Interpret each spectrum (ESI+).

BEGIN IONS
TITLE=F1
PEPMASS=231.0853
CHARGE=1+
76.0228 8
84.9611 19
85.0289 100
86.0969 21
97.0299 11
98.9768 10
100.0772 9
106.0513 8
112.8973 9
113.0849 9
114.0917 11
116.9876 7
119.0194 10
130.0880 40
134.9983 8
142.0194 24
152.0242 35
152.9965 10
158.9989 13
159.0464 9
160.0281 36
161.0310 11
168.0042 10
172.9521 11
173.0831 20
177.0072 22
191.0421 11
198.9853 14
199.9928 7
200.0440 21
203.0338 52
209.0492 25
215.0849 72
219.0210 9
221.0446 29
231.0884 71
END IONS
Neutral losses: CH5N to 200.0440, C6H10O4 to 85.0289. Low-mass fragments fit 100.0772 C5H10NO+, 85.0289 C4H5O2+. Eluted at 0.3 min.

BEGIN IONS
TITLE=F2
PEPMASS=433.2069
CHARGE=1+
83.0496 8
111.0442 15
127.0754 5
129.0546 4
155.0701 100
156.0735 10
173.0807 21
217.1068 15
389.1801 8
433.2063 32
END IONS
Tentatively 1,4,7,14,17,20-hexaoxacyclohexacosane-8,13,21,26-tetrone, O=C1CCCCC(=O)OCCOCCOC(=O)CCCCC(=O)OCCOCCO1 (C20H32O10, [M+H]+). Class: Carboxylic acids and derivatives. Estimated probability 0.67. Eluted at 0.4 min.
Annotated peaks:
  433.2063 C20H33O10+ (precursor)
  389.1801 C18H29O9+ loss of C2H4O
  217.1068 C10H17O5+
  129.0546 C6H9O3+
  127.0754 C7H11O2+
  111.0442 C6H7O2+
  83.0496 C5H7O+
Structure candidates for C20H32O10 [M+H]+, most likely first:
  0.67 1,4,7,14,17,20-hexaoxacyclohexacosane-8,13,21,26-tetrone, O=C1CCCCC(=O)OCCOCCOC(=O)CCCCC(=O)OCCOCCO1
  0.33 other

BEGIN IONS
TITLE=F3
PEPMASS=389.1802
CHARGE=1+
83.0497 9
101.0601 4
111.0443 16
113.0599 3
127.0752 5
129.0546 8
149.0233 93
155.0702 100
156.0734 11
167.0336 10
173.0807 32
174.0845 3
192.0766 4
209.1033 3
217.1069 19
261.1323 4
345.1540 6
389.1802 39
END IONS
Tentatively 1,4,7,14,17-pentaoxacyclotricosane-8,13,18,23-tetrone, O=C1CCCCC(=O)OCCOC(=O)CCCCC(=O)OCCOCCO1 (C18H28O9, [M+H]+). Estimated probability 0.65. Eluted at 0.4 min.
Annotated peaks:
  389.1802 C18H29O9+ (precursor)
  345.1540 C16H25O8+ loss of C2H4O
  217.1069 C10H17O5+
  167.0336 C8H7O4+
  149.0233 C8H5O3+
  129.0546 C6H9O3+
  127.0752 C7H11O2+
  111.0443 C6H7O2+
  83.0497 C5H7O+
Structure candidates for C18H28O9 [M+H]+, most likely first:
  0.65 1,4,7,14,17-pentaoxacyclotricosane-8,13,18,23-tetrone, O=C1CCCCC(=O)OCCOC(=O)CCCCC(=O)OCCOCCO1
  0.35 other

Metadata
Source: Homo sapiens
Mass spectrometer: Q Exactive
Preparation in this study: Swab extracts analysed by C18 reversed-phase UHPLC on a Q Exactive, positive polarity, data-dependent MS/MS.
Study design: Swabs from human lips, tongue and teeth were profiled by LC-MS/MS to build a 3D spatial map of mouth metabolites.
Method: C18 RP-UHPLC, Q Exactive, positive mode
Material: mouth swab
Study: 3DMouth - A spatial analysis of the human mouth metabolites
